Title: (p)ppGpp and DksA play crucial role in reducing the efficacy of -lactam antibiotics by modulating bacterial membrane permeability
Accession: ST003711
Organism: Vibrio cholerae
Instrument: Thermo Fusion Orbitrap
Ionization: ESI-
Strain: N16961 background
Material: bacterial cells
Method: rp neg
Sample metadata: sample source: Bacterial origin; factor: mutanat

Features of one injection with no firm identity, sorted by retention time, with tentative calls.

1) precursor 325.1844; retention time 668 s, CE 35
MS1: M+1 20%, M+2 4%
183.0119 44 C8H7O3S-
184.0203 3
325.1842 100 C18H29O3S- precursor
Result: [M-H]- of C18H30O3S; a weak lead is 4-dodecan-6-ylbenzenesulfonic acid, CCCCCCC(CCCCC)c1ccc(S(=O)(=O)O)cc1 or something close to it. Likely class: Benzene and substituted derivatives.
Candidates for C18H30O3S [M-H]-, with the chance of each: 4-dodecan-3-ylbenzenesulfonic acid, CCCCCCCCCC(CC)c1ccc(S(=O)(=O)O)cc1, p=0.30 | 4-dodecan-2-ylbenzenesulfonic acid, CCCCCCCCCCC(C)c1ccc(S(=O)(=O)O)cc1, p=0.09 | 4-dodecan-6-ylbenzenesulfonic acid, CCCCCCC(CCCCC)c1ccc(S(=O)(=O)O)cc1, p=0.03 | 4-(4,6,8-trimethylnonan-3-yl)benzenesulfonic acid, CCC(c1ccc(S(=O)(=O)O)cc1)C(C)CC(C)CC(C)C, p=0.03 | other, p=0.55

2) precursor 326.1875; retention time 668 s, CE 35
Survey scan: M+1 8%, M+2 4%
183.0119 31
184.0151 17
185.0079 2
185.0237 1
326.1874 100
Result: Ion C18H29O3S-, likely [M-H]- of C18H30O3S; structure open. The selected precursor is its M+1 isotope peak.

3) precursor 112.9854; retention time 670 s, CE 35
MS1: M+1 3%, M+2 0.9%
68.9955 100 CF3-
Result: [M-H]- of C2HF3O2, probably Trifluoroacetic acid, O=C(O)C(F)(F)F. A better scan would help confirm this.
Candidates for C2HF3O2 [M-H]-, with the chance of each: Trifluoroacetic acid, O=C(O)C(F)(F)F, p=0.77 | other, p=0.23

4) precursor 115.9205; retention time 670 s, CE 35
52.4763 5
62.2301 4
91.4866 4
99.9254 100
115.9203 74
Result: Likely inorganic or metal-containing ion. A better scan would help confirm this.

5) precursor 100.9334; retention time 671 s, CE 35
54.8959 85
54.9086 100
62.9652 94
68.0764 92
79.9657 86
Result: Likely inorganic or metal-containing ion.

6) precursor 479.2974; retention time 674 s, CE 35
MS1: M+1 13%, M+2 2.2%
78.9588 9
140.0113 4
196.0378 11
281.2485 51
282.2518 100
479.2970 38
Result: Ion formula C23H45NO7P-; adduct and structure open. The selected precursor is its M+1 isotope peak.

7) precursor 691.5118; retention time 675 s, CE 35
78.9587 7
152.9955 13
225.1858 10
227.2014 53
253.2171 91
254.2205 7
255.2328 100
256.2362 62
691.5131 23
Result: Likely the lipid PE 32:0 (C37H74NO8P, [M-H]-). The selected precursor is its M+1 isotope peak. The spectrum may be mixed.

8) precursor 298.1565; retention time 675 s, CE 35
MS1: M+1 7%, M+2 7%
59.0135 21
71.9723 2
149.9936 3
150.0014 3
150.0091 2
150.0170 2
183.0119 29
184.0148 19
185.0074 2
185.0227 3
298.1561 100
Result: Ion C16H25O3S-, likely [M-H]- of C16H26O3S; structure open. Likely class: Benzene and substituted derivatives. The selected precursor is its M+1 isotope peak.
